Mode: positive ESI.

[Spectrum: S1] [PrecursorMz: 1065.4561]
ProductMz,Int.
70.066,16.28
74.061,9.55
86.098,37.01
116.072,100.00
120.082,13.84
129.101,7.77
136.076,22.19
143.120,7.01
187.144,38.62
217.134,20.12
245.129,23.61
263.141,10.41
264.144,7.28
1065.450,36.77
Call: Small ions: 120.082 C8H10N+, 116.072 C5H10NO2+, 74.061 C3H8NO+, 70.066 C4H8N+. Often a marker: 70.066 (proline immonium); isomers are possible. No formula scored well. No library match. tR 5.0 min.

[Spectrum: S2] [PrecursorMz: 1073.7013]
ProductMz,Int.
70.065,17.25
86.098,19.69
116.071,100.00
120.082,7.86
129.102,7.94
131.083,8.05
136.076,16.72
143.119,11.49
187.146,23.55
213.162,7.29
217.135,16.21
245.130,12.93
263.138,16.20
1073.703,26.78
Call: Small ions: 120.082 C8H10N+, 116.071 C5H10NO2+, 86.098 C5H12N+, 70.065 C4H8N+. Often a marker: 86.098 (leucine or isoleucine immonium), 70.065 (proline immonium); isomers are possible. No formula scored well. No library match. tR 5.0 min.

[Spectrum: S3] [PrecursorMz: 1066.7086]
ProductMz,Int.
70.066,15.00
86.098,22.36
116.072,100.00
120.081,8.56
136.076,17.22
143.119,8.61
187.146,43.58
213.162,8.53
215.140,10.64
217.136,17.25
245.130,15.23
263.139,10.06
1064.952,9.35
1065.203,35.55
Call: Small ions: 143.119 C7H15N2O+, 120.081 C8H10N+, 116.072 C5H10NO2+, 86.098 C5H12N+, 70.066 C4H8N+. Often a marker: 86.098 (leucine or isoleucine immonium), 70.066 (proline immonium); isomers are possible. No formula scored well. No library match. tR 5.0 min.

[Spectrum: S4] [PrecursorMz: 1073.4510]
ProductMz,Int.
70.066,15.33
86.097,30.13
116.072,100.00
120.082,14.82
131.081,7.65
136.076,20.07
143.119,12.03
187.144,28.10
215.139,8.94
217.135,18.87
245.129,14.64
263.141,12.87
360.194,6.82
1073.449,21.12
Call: Small ions: 143.119 C7H15N2O+, 120.082 C8H10N+, 116.072 C5H10NO2+, 86.097 C5H12N+, 70.066 C4H8N+. Often a marker: 86.097 (leucine or isoleucine immonium), 70.066 (proline immonium); isomers are possible. No formula scored well. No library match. tR 5.0 min.

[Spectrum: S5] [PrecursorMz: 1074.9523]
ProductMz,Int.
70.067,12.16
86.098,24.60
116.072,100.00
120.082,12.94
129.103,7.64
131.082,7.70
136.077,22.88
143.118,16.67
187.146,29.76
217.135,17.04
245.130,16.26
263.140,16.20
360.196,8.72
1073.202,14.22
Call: Small ions: 131.082 C5H11N2O2+, 120.082 C8H10N+, 116.072 C5H10NO2+, 86.098 C5H12N+. Often a marker: 86.098 (leucine or isoleucine immonium); isomers are possible. No formula scored well. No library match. tR 5.0 min.

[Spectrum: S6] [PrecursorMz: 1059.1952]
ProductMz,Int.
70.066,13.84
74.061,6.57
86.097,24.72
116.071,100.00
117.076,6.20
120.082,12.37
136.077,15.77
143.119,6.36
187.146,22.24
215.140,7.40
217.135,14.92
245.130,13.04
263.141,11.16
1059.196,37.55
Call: Small ions: 143.119 C7H15N2O+, 120.082 C8H10N+, 116.071 C5H10NO2+, 86.097 C5H12N+, 74.061 C3H8NO+, 70.066 C4H8N+. Often a marker: 86.097 (leucine or isoleucine immonium); isomers are possible. No formula scored well. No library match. tR 5.1 min.

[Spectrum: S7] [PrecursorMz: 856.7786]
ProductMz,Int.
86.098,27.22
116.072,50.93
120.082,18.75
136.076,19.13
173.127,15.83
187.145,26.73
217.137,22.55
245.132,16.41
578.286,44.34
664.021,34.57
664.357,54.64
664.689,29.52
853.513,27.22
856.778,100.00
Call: Small ions: 120.082 C8H10N+, 116.072 C5H10NO2+, 86.098 C5H12N+. Often a marker: 120.082 (phenylalanine immonium), 86.098 (leucine or isoleucine immonium); isomers are possible. No formula scored well. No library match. tR 5.1 min.

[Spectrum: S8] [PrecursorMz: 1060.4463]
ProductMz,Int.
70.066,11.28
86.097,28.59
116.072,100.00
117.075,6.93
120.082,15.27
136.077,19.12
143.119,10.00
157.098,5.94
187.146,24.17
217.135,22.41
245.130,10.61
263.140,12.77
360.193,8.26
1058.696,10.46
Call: Small ions: 143.119 C7H15N2O+, 120.082 C8H10N+, 116.072 C5H10NO2+, 86.097 C5H12N+, 70.066 C4H8N+. Often a marker: 120.082 (phenylalanine immonium), 86.097 (leucine or isoleucine immonium); isomers are possible. No formula scored well. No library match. tR 5.1 min.

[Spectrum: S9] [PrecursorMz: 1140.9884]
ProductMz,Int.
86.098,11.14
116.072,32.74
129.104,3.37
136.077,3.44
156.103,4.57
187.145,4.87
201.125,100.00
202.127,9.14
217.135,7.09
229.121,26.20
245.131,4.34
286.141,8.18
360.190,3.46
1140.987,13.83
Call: Small ions: 116.072 C5H10NO2+, 86.098 C5H12N+. No formula scored well. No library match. tR 5.2 min.

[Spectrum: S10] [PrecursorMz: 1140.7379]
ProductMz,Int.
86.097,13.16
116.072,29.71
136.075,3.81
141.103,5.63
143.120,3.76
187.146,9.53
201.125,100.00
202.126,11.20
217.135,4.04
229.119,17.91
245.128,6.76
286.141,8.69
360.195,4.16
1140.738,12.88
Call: Small ions: 116.072 C5H10NO2+, 86.097 C5H12N+. No formula scored well. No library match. tR 5.2 min.

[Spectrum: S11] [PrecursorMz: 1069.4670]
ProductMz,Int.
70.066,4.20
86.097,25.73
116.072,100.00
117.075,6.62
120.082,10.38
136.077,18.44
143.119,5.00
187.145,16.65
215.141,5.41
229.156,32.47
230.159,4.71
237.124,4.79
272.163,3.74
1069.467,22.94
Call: Small ions: 120.082 C8H10N+, 116.072 C5H10NO2+, 86.097 C5H12N+. Often a marker: 86.097 (leucine or isoleucine immonium); isomers are possible. No formula scored well. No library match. tR 5.2 min.

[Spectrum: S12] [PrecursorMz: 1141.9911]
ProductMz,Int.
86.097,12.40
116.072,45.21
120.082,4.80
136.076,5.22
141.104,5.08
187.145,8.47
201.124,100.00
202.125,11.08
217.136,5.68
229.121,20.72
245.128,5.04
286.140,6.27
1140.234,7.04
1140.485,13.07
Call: Small ions: 141.104 C7H13N2O+, 116.072 C5H10NO2+, 86.097 C5H12N+. No formula scored well. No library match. tR 5.2 min.

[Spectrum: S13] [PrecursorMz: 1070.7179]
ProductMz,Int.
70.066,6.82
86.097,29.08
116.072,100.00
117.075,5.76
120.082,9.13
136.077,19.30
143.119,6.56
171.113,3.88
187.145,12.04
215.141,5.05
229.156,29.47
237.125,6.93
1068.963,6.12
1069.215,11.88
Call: Small ions: 143.119 C7H15N2O+, 136.077 C8H10NO+, 120.082 C8H10N+, 116.072 C5H10NO2+, 86.097 C5H12N+, 70.066 C4H8N+. Often a marker: 136.077 (tyrosine immonium), 86.097 (leucine or isoleucine immonium); isomers are possible. No formula scored well. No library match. tR 5.2 min.

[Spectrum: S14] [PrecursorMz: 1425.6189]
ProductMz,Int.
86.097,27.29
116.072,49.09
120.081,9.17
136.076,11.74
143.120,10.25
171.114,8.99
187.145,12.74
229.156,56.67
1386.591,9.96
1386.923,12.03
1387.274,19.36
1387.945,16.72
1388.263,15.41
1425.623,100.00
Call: Small ions: 120.081 C8H10N+, 116.072 C5H10NO2+, 86.097 C5H12N+. Often a marker: 120.081 (phenylalanine immonium), 86.097 (leucine or isoleucine immonium); isomers are possible. No formula scored well. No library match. tR 5.2 min.

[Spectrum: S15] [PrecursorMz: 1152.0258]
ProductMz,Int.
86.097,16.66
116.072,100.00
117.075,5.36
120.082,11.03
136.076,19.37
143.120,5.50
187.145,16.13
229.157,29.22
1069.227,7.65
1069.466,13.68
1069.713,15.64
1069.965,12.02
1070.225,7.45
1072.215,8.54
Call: Small ions: 120.082 C8H10N+, 116.072 C5H10NO2+, 86.097 C5H12N+. Often a marker: 86.097 (leucine or isoleucine immonium); isomers are possible. No formula scored well. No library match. tR 5.2 min.

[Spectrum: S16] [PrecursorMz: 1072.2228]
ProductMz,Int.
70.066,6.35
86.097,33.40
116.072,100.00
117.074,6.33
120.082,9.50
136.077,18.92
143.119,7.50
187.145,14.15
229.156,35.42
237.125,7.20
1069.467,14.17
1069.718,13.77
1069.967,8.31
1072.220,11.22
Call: Small ions: 136.077 C8H10NO+, 120.082 C8H10N+, 116.072 C5H10NO2+, 86.097 C5H12N+, 70.066 C4H8N+. Often a marker: 136.077 (tyrosine immonium), 86.097 (leucine or isoleucine immonium); isomers are possible. No formula scored well. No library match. tR 5.2 min.

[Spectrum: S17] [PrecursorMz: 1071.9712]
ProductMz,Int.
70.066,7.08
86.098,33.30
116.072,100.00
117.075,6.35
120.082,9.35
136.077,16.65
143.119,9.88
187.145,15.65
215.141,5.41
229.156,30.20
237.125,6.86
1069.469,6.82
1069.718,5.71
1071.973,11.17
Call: Small ions: 120.082 C8H10N+, 116.072 C5H10NO2+, 86.098 C5H12N+, 70.066 C4H8N+. Often a marker: 86.098 (leucine or isoleucine immonium); isomers are possible. No formula scored well. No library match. tR 5.2 min.

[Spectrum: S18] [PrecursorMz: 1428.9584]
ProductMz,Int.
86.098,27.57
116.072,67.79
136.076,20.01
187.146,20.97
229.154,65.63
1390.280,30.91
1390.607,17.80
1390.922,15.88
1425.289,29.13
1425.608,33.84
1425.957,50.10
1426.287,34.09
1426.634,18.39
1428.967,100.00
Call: Small ions: 116.072 C5H10NO2+, 86.098 C5H12N+. Often a marker: 86.098 (leucine or isoleucine immonium); isomers are possible. No formula scored well. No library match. tR 5.3 min.

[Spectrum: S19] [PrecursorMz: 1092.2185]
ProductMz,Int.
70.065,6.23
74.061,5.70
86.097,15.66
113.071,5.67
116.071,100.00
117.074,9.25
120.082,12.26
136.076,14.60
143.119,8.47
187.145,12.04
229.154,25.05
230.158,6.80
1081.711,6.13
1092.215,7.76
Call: Small ions: 120.082 C8H10N+, 116.071 C5H10NO2+, 113.071 C5H9N2O+, 86.097 C5H12N+, 74.061 C3H8NO+, 70.065 C4H8N+. Often a marker: 86.097 (leucine or isoleucine immonium); isomers are possible. No formula scored well. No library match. tR 5.3 min.

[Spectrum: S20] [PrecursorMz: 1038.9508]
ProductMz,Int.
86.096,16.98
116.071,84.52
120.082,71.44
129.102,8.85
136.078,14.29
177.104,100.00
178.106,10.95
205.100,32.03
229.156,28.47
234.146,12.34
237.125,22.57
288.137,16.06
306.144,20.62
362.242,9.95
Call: Small ions: 136.078 C8H10NO+, 120.082 C8H10N+, 116.071 C5H10NO2+, 86.096 C5H12N+. Often a marker: 120.082 (phenylalanine immonium), 86.096 (leucine or isoleucine immonium); isomers are possible. No formula scored well. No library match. tR 5.3 min.

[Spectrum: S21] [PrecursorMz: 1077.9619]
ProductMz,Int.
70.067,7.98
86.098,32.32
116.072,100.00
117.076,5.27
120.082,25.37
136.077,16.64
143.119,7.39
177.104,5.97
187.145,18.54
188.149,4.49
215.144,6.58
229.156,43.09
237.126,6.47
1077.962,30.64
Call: Small ions: 120.082 C8H10N+, 116.072 C5H10NO2+, 86.098 C5H12N+. Often a marker: 120.082 (phenylalanine immonium), 86.098 (leucine or isoleucine immonium); isomers are possible. No formula scored well. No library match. tR 5.3 min.

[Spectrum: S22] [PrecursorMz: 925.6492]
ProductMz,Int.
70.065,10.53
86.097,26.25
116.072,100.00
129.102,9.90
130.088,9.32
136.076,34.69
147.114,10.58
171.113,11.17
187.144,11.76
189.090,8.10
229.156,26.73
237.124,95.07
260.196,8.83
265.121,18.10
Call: Small ions: 116.072 C5H10NO2+, 86.097 C5H12N+. Often a marker: 86.097 (leucine or isoleucine immonium); isomers are possible. No formula scored well. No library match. tR 5.3 min.

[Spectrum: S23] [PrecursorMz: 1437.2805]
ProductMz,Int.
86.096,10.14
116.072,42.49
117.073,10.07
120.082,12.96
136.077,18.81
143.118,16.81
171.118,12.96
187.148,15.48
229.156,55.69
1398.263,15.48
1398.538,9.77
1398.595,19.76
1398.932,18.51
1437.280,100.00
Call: Small ions: 171.118 C13H15+, 120.082 C8H10N+, 116.072 C5H10NO2+, 86.096 C5H12N+. Often a marker: 120.082 (phenylalanine immonium), 86.096 (leucine or isoleucine immonium); isomers are possible. No formula scored well. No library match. tR 5.3 min.

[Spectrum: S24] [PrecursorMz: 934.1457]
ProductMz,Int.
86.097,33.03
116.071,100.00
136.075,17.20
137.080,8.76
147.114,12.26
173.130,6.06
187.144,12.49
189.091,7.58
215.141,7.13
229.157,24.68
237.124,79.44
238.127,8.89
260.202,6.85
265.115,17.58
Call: Small ions: 147.114 C6H15N2O2+, 116.071 C5H10NO2+, 86.097 C5H12N+. Often a marker: 86.097 (leucine or isoleucine immonium); isomers are possible. No formula scored well. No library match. tR 5.4 min.

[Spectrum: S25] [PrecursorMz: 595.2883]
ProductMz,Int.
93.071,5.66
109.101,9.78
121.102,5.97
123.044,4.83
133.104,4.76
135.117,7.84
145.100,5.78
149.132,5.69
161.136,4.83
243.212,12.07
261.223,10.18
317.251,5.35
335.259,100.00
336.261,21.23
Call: Probably LPI 18:3, C27H47O12P, as [M+H]+. (p = 0.75). tR 5.6 min.
Peak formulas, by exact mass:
  335.259 = C21H35O3+
  317.251 = C21H33O2+
  261.223 = C18H29O+
  243.212 = C18H27+
  135.117 = C10H15+
  121.102 = C9H13+
  109.101 = C8H13+
  93.071 = C7H9+

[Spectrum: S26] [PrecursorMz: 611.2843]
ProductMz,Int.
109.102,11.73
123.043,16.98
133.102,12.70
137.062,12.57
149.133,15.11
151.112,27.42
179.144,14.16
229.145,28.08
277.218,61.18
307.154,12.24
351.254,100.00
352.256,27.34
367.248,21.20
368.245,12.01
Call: Small ions: 133.102 C10H13+, 109.102 C8H13+. No formula scored well. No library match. tR 5.7 min.

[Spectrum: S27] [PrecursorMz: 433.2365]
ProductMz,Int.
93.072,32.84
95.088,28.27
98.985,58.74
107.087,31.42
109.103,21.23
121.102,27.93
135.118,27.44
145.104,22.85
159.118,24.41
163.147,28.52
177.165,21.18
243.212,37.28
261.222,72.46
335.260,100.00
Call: Likely formula C21H37O7P ([M+H]+, ion C21H38O7P+). Class: Glycerophospholipids. (p = 0.88). tR 5.9 min.
Peak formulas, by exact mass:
  335.260 = C21H35O3+ (H3PO4 lost)
  261.222 = C18H29O+
  243.212 = C18H27+
  177.165 = C13H21+
  159.118 = C12H15+
  135.118 = C10H15+
  121.102 = C9H13+
  98.985 = H4O4P+

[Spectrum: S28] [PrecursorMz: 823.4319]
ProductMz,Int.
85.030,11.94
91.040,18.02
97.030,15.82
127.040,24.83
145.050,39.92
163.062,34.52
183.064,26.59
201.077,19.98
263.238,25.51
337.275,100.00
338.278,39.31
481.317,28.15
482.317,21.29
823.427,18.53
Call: Ion formula probably C39H67O18+. (p = 0.59). tR 6.3 min.
Peak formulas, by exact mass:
  337.275 = C21H37O3+
  263.238 = C18H31O+
  201.077 = C9H13O5+
  163.062 = C6H11O5+
  145.050 = C6H9O4+
  127.040 = C6H7O3+
  97.030 = C5H5O2+
  91.040 = C3H7O3+

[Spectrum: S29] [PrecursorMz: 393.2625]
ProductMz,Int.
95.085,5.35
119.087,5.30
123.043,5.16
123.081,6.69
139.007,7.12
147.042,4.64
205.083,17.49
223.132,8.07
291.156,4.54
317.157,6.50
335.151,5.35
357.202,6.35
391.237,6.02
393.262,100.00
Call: Small ions: 119.087 C9H11+. No formula scored well. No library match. tR 6.6 min.

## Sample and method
Source given for the study: Homo sapiens
MS platform: maXis
Preparation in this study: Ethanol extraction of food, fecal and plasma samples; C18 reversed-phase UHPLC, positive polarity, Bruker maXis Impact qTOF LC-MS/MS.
Extract: ethanol
Material: potatoes
Method: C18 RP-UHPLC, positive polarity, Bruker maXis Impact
Data set: CIAO C18-LC-MS/MS Positive Polarity
